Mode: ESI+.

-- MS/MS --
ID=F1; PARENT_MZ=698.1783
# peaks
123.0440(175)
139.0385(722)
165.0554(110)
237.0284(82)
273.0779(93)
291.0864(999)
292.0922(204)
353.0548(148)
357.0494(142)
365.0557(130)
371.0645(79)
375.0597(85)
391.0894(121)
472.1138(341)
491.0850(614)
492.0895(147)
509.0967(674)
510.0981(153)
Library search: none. No confident formula. Low-mass fragments fit 139.0385 C7H7O3+, 123.0440 C7H7O2+. RT = 0.9 min

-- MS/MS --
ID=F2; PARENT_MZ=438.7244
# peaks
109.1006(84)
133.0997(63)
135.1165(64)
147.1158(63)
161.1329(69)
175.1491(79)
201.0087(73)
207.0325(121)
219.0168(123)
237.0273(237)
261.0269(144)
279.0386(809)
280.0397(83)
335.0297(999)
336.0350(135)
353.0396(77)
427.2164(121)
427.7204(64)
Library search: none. No confident formula. Low-mass fragments fit 135.1165 C10H15+. RT = 5.9 min

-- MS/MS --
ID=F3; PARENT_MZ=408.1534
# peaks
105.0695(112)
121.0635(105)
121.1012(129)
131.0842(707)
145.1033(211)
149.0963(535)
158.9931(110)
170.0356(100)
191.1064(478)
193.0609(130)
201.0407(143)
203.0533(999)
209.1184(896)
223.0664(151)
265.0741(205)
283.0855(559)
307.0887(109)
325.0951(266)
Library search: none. No confident formula. Low-mass fragments fit 149.0963 C10H13O+, 121.1012 C9H13+, 105.0695 C8H9+. RT = 2.9 min

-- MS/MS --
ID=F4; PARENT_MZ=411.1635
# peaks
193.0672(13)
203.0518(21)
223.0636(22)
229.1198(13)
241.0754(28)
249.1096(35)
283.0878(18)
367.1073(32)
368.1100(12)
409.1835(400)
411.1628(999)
Ion formula probably C18H28NaO9+. This scan alone may not settle the call. RT = 3.2 min

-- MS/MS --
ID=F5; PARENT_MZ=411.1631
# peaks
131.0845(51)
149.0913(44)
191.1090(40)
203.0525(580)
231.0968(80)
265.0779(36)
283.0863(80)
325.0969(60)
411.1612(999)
C18H28NaO9+; most likely C18H28O9 as [M+Na]+. No structure assigned. This scan alone may not settle the call. (p = 0.90). RT = 2.9 min.
Assigned peaks: m/z 131.0845 C10H11+; m/z 203.0525 C6H12NaO6+; m/z 411.1612 C18H28NaO9+ (precursor)

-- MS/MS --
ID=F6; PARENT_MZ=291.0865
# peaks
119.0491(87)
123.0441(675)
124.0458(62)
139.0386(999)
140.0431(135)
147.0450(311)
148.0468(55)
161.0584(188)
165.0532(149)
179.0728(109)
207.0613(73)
Ion formula probably C15H15O6+. The call may need more than this one scan. (p = 0.76). RT = 0.8 min.
Assigned peaks: m/z 119.0491 C8H7O+; m/z 123.0441 C7H7O2+; m/z 139.0386 C7H7O3+; m/z 147.0450 C9H7O2+

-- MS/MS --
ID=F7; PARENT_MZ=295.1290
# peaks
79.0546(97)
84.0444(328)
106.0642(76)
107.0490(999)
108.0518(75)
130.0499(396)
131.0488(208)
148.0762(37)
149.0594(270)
Tentatively NC(CCC(=O)NC(CC(=O)O)c1ccccc1)C(=O)O (C14H18N2O5, [M+H]+). (p = 0.63). RT = 1.3 min.
Chance of each structure for C14H18N2O5 [M+H]+: NC(CCC(=O)NC(CC(=O)O)c1ccccc1)C(=O)O, p=63%; Glutamylphenylalanine, NC(CCC(=O)NC(Cc1ccccc1)C(=O)O)C(=O)O, p=8%; none of these, p=29%
Assigned peaks: m/z 79.0546 C6H7+; m/z 84.0444 C4H6NO+; m/z 106.0642 C7H8N+; m/z 107.0490 C7H7O+; m/z 130.0499 C5H8NO3+; m/z 131.0488 C9H7O+; m/z 149.0594 C9H9O2+

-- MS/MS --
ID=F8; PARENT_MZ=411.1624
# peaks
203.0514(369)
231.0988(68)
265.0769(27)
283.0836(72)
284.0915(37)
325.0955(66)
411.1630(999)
Ion formula C18H28NaO9+; adduct and structure open. This scan alone may not settle the call. RT = 2.9 min

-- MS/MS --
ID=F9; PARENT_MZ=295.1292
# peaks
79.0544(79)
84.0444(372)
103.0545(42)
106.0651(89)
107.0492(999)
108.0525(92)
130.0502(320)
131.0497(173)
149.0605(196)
Tentatively NC(CCC(=O)NC(CC(=O)O)c1ccccc1)C(=O)O (C14H18N2O5, [M+H]+). (p = 0.63). RT = 1.3 min.
Chance of each structure for C14H18N2O5 [M+H]+: NC(CCC(=O)NC(CC(=O)O)c1ccccc1)C(=O)O, p=63%; Glutamylphenylalanine, NC(CCC(=O)NC(Cc1ccccc1)C(=O)O)C(=O)O, p=8%; none of these, p=29%
Assigned peaks: m/z 79.0544 C6H7+; m/z 84.0444 C4H6NO+; m/z 103.0545 C8H7+; m/z 106.0651 C7H8N+; m/z 107.0492 C7H7O+; m/z 130.0502 C5H8NO3+; m/z 131.0497 C9H7O+; m/z 149.0605 C9H9O2+

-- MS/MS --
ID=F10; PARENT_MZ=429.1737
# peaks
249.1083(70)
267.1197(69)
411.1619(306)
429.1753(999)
Ion formula probably C18H30NaO10+. (p = 0.78). RT = 2.8 min.
Assigned peaks: m/z 267.1197 C12H20NaO5+; m/z 411.1619 C18H28NaO9+; m/z 429.1753 C18H30NaO10+ (precursor)

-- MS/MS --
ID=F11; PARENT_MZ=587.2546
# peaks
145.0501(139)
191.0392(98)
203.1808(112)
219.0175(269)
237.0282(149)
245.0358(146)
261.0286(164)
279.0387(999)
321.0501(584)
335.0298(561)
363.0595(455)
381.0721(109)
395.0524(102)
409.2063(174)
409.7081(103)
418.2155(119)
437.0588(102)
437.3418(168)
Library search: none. No confident formula. RT = 5.2 min

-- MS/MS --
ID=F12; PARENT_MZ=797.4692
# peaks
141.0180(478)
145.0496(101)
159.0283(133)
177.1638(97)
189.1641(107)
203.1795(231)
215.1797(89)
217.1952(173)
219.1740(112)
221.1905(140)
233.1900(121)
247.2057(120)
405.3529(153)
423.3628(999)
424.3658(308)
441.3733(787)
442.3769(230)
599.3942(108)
Tentatively Soyasaponin III, CC1(C)CC(O)C2(C)CCC3(C)C(=CCC4C5(C)CCC(OC6OC(C(=O)O)C(O)C(O)C6OC6OC(CO)C(O)C(O)C6O)C(C)(CO)C5CCC43C)C2C1 or a related isomer (C42H68O14, [M+H]+). Class: Prenol lipids. (p = 0.69). RT = 5.9 min.
Chance of each structure for C42H68O14 [M+H]+: Soyasaponin III, CC1(C)CC(O)C2(C)CCC3(C)C(=CCC4C5(C)CCC(OC6OC(C(=O)O)C(O)C(O)C6OC6OC(CO)C(O)C(O)C6O)C(C)(CO)C5CCC43C)C2C1, p=69%; CC1(C)CC2C3=CCC4C5(C)CCC(OC6OC(C(=O)O)C(O)C(O)C6OC6OC(CO)C(O)C(O)C6O)C(C)(CO)C5CCC4(C)C3(C)CCC2(C)CC1O, p=7%; none of these, p=24%
Assigned peaks: m/z 141.0180 C6H5O4+; m/z 145.0496 C6H9O4+; m/z 159.0283 C6H7O5+; m/z 177.1638 C13H21+; m/z 189.1641 C14H21+; m/z 203.1795 C15H23+; m/z 215.1797 C16H23+; m/z 217.1952 C16H25+; m/z 219.1740 C15H23O+; m/z 221.1905 C15H25O+; m/z 233.1900 C16H25O+; m/z 247.2057 C17H27O+; m/z 423.3628 C30H47O+; m/z 441.3733 C30H49O2+; m/z 599.3942 C36H55O7+

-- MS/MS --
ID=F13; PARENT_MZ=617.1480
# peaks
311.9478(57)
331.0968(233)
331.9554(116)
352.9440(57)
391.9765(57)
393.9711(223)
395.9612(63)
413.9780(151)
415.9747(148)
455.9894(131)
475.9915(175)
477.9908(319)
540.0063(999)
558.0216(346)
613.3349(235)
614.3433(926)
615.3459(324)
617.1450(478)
Ion formula probably C27H30NaO15+. This scan alone may not settle the call. Much of the strong signal is not assigned to this ion. RT = 3.9 min

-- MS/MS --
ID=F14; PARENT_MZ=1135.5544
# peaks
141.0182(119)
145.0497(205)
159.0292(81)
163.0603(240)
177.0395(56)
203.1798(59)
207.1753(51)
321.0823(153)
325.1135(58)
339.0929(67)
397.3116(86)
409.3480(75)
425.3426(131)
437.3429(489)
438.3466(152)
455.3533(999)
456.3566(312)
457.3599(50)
C54H87O25+; most likely C54H86O25 as [M+H]+. No structure assigned. RT = 5.2 min

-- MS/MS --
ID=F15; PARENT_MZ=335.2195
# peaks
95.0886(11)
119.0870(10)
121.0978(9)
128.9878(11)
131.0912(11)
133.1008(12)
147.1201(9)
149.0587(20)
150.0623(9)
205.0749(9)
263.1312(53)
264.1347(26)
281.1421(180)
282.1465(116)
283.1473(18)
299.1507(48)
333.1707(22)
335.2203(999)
Ion formula probably C18H32NaO4+. This scan alone may not settle the call. RT = 6.0 min

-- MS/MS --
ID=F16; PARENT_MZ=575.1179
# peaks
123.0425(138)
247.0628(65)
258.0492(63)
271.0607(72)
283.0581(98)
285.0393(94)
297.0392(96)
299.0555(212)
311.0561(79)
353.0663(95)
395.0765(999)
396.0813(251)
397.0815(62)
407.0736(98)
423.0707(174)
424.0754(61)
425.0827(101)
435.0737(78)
Tentatively O=C1Oc2cc(O)c3c(c2C12c1c(O)cc(O)cc1OC2c1ccc(O)c(O)c1)OC(c1ccc(O)c(O)c1)C(O)C3 (C30H22O12, [M+H]+). Class: 2-arylbenzofuran flavonoids. (p = 0.56). RT = 4.1 min.
Chance of each structure for C30H22O12 [M+H]+: O=C1Oc2cc(O)c3c(c2C12c1c(O)cc(O)cc1OC2c1ccc(O)c(O)c1)OC(c1ccc(O)c(O)c1)C(O)C3, p=56%; O=C1Oc2c3c(cc(O)c2C12c1c(O)cc(O)cc1OC2c1ccc(O)c(O)c1)OC(c1ccc(O)c(O)c1)C(O)C3, p=7%; O=C1C2c3c(O)cc(O)cc3OC1(c1ccc(O)c(O)c1)Oc1cc(O)c3c(c12)OC(c1ccc(O)c(O)c1)C(O)C3 (in silico), p=3%; none of these, p=34%
Assigned peaks: m/z 271.0607 C15H11O5+; m/z 285.0393 C15H9O6+; m/z 297.0392 C16H9O6+; m/z 299.0555 C16H11O6+; m/z 353.0663 C19H13O7+; m/z 395.0765 C21H15O8+; m/z 423.0707 C22H15O9+

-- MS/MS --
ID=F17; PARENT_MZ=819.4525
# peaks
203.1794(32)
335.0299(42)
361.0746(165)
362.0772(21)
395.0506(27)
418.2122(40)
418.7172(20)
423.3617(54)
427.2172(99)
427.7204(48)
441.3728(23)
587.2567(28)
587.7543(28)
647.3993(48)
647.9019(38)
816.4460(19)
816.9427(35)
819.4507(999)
Tentatively Soyasaponin III, CC1(C)CC(O)C2(C)CCC3(C)C(=CCC4C5(C)CCC(OC6OC(C(=O)O)C(O)C(O)C6OC6OC(CO)C(O)C(O)C6O)C(C)(CO)C5CCC43C)C2C1 or a related isomer (C42H68O14, [M+Na]+). (p = 0.51). RT = 5.9 min.
Chance of each structure for C42H68O14 [M+Na]+: Soyasaponin III, CC1(C)CC(O)C2(C)CCC3(C)C(=CCC4C5(C)CCC(OC6OC(C(=O)O)C(O)C(O)C6OC6OC(CO)C(O)C(O)C6O)C(C)(CO)C5CCC43C)C2C1, p=36%; CC1(C)CCC2(CO)C(O)CC3(C)C(=CCC4C5(C)CCC(OC6OC(C(=O)O)C(O)C(OC7OC(CO)C(O)C(O)C7O)C6O)C(C)(C)C5CCC43C)C2C1, p=7%; CC1(C)CCC2(CO)C(O)CC3(C)C(=CCC4C5(C)CCC(OC6OC(C(=O)O)C(O)C(O)C6OC6OC(CO)C(O)C(O)C6O)C(C)(C)C5CCC43C)C2C1, p=7%; CC1(C)CCC2(C(=O)O)CCC3(C)C(CCC4C5(C)CCCC(C)(OC6OC(C(=O)O)C(O)C(O)C6OC6OC(CO)C(O)C(O)C6O)C5CCC43C)C2(C)C1, p=4%; none of these, p=46%
Assigned peaks: m/z 203.1794 C15H23+; m/z 361.0746 C12H18NaO11+; m/z 423.3617 C30H47O+; m/z 427.2172 C18H35O11+; m/z 441.3728 C30H49O2+; m/z 819.4507 C42H68NaO14+ (precursor)

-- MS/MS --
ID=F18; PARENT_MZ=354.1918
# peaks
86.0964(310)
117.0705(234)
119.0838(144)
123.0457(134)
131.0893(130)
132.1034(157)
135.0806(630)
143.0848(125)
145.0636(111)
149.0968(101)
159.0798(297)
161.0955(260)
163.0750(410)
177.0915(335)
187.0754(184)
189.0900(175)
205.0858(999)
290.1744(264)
C18H28NO6+; most likely C18H27NO6 as [M+H]+. No structure assigned. (p = 0.87). RT = 4.3 min.
Assigned peaks: m/z 86.0964 C5H12N+; m/z 117.0705 C9H9+; m/z 135.0806 C9H11O+; m/z 143.0848 C11H11+; m/z 149.0968 C10H13O+; m/z 159.0798 C11H11O+; m/z 161.0955 C11H13O+; m/z 163.0750 C10H11O2+; m/z 177.0915 C11H13O2+; m/z 187.0754 C12H11O2+; m/z 189.0900 C12H13O2+; m/z 205.0858 C12H13O3+; m/z 290.1744 C17H24NO3+

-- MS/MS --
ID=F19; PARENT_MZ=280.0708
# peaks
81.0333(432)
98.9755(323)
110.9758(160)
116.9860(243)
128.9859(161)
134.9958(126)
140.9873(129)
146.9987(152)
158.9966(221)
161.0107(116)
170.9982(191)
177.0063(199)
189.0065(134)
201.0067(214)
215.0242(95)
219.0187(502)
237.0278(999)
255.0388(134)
Likely metal adduct ion. (p = 0.58). RT = 0.7 min

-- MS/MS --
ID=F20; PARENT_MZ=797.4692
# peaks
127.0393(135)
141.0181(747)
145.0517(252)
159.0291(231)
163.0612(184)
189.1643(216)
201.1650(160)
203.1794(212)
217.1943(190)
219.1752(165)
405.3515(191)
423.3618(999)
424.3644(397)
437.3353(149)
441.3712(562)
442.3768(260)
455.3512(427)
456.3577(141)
Tentatively Soyasaponin III, CC1(C)CC(O)C2(C)CCC3(C)C(=CCC4C5(C)CCC(OC6OC(C(=O)O)C(O)C(O)C6OC6OC(CO)C(O)C(O)C6O)C(C)(CO)C5CCC43C)C2C1 or a related isomer (C42H68O14, [M+H]+). Class: Prenol lipids. (p = 0.66). RT = 5.8 min.
Chance of each structure for C42H68O14 [M+H]+: Soyasaponin III, CC1(C)CC(O)C2(C)CCC3(C)C(=CCC4C5(C)CCC(OC6OC(C(=O)O)C(O)C(O)C6OC6OC(CO)C(O)C(O)C6O)C(C)(CO)C5CCC43C)C2C1, p=66%; CC1(C)CC2C3=CCC4C5(C)CCC(OC6OC(C(=O)O)C(O)C(O)C6OC6OC(CO)C(O)C(O)C6O)C(C)(CO)C5CCC4(C)C3(C)CCC2(C)CC1O, p=7%; none of these, p=27%
Assigned peaks: m/z 127.0393 C6H7O3+; m/z 141.0181 C6H5O4+; m/z 159.0291 C6H7O5+; m/z 189.1643 C14H21+; m/z 203.1794 C15H23+; m/z 217.1943 C16H25+; m/z 219.1752 C15H23O+; m/z 405.3515 C30H45+; m/z 423.3618 C30H47O+; m/z 455.3512 C30H47O3+

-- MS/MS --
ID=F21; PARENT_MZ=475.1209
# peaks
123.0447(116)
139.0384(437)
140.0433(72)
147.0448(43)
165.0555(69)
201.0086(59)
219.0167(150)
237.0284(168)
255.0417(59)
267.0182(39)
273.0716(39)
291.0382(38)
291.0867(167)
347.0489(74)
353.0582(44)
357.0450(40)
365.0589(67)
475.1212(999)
Tentatively Catechin 7-O-glucopyranoside, OCC1OC(Oc2cc(O)c3c(c2)OC(c2ccc(O)c(O)c2)C(O)C3)C(O)C(O)C1O or a related isomer (C21H24O11, [M+Na]+). This scan alone may not settle the call. (p = 0.51). RT = 0.9 min.
Chance of each structure for C21H24O11 [M+Na]+: Catechin 7-O-glucopyranoside, OCC1OC(Oc2cc(O)c3c(c2)OC(c2ccc(O)c(O)c2)C(O)C3)C(O)C(O)C1O, p=25%; Catechin-5-O-glucoside, OCC1OC(Oc2cc(O)cc3c2CC(O)C(c2ccc(O)c(O)c2)O3)C(O)C(O)C1O, p=11%; Catechin 3-O-glucose, OCC1OC(OC2Cc3c(O)cc(O)cc3OC2c2ccc(O)c(O)c2)C(O)C(O)C1O, p=6%; none of these, p=58%
Assigned peaks: m/z 123.0447 C7H7O2+; m/z 139.0384 C7H7O3+; m/z 147.0448 C9H7O2+; m/z 165.0555 C9H9O3+; m/z 291.0867 C15H15O6+; m/z 357.0450 C14H13O11+; m/z 475.1212 C21H24NaO11+ (precursor)

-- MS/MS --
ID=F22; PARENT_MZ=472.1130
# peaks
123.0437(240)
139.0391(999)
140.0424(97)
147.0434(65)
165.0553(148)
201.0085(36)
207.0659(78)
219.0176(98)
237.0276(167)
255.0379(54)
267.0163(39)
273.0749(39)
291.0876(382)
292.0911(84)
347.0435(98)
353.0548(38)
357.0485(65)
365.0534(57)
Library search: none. No confident formula. Low-mass fragments fit 139.0391 C7H7O3+, 123.0437 C7H7O2+. RT = 0.9 min

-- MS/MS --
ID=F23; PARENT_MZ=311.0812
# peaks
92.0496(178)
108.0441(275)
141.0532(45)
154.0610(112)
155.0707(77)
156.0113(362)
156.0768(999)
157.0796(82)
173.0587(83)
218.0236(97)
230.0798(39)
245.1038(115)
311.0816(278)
Likely Sulfadimethoxine, COc1cc(NS(=O)(=O)c2ccc(N)cc2)nc(OC)n1 (C12H14N4O4S, [M+H]+). Class: Benzene and substituted derivatives. (p = 0.79). RT = 4.4 min.
Chance of each structure for C12H14N4O4S [M+H]+: Sulfadimethoxine, COc1cc(NS(=O)(=O)c2ccc(N)cc2)nc(OC)n1, p=79%; sulphamoprine, COc1cc(OC)nc(NS(=O)(=O)c2ccc(N)cc2)n1, p=9%; Sulfadoxine, COc1ncnc(NS(=O)(=O)c2ccc(N)cc2)c1OC, p=5%; none of these, p=7%
Assigned peaks: m/z 92.0496 C6H6N+ from *c1ccc(N)cc1; m/z 108.0441 C6H6NO+; m/z 154.0610 C6H8N3O2+ from *Nc1cc(OC)nc(OC)n1; m/z 155.0707 C8H11O3+; m/z 156.0113 C6H6NO2S+ from *S(=O)(=O)c1ccc(N)cc1; m/z 156.0768 C6H10N3O2+ from *Nc1cc(OC)nc(OC)n1; m/z 218.0236 C6H8N3O4S+ from *S(=O)(=O)Nc1cc(OC)nc(OC)n1; m/z 245.1038 C12H13N4O2+; m/z 311.0816 C12H15N4O4S+ (precursor)

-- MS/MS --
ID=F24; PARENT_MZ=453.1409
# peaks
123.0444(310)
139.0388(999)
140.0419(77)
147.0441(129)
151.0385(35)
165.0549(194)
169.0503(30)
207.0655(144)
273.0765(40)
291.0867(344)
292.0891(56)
Tentatively Catechin 7-O-glucopyranoside, OCC1OC(Oc2cc(O)c3c(c2)OC(c2ccc(O)c(O)c2)C(O)C3)C(O)C(O)C1O or a related isomer (C21H24O11, [M+H]+). Class: Flavonoids. (p = 0.53). RT = 0.9 min.
Chance of each structure for C21H24O11 [M+H]+: Catechin 7-O-glucopyranoside, OCC1OC(Oc2cc(O)c3c(c2)OC(c2ccc(O)c(O)c2)C(O)C3)C(O)C(O)C1O, p=48%; Catechin-5-O-glucoside, OCC1OC(Oc2cc(O)cc3c2CC(O)C(c2ccc(O)c(O)c2)O3)C(O)C(O)C1O, p=17%; Catechin 4'-O-glucopyranoside, OCC1OC(Oc2ccc(C3Oc4cc(O)cc(O)c4CC3O)cc2O)C(O)C(O)C1O, p=7%; Catechin 3'-glucoside, OCC1OC(Oc2cc(C3Oc4cc(O)cc(O)c4CC3O)ccc2O)C(O)C(O)C1O, p=5%; none of these, p=23%
Assigned peaks: m/z 123.0444 C7H7O2+; m/z 139.0388 C7H7O3+; m/z 147.0441 C9H7O2+; m/z 165.0549 C9H9O3+; m/z 207.0655 C11H11O4+; m/z 273.0765 C15H13O5+; m/z 291.0867 C15H15O6+

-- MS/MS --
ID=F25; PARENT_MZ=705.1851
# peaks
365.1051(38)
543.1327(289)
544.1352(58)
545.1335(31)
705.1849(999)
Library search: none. Ranked ion formulas (unconfirmed): C33H37O15S+, score 0.79. Top candidate: [M+H]+ of C33H36O15S. Assuming C33H37O15S+: fragment formulas: 545.1335 C23H29O13S+, 365.1051 C18H21O6S+. Mass differences fit C6H10O5 to 543.1327. RT = 0.3 min

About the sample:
Source given for the study: food metagenome
Instrument: maXis
Preparation in this study: Standard ethanol extraction; C18 reversed-phase UHPLC; Bruker maXis Impact QTOF, positive polarity LC-MS/MS.
Method: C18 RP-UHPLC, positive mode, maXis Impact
Extract: ethanol
Material: adzuki bean
Title: GFOP - Food - Plate11 grain nut
Repository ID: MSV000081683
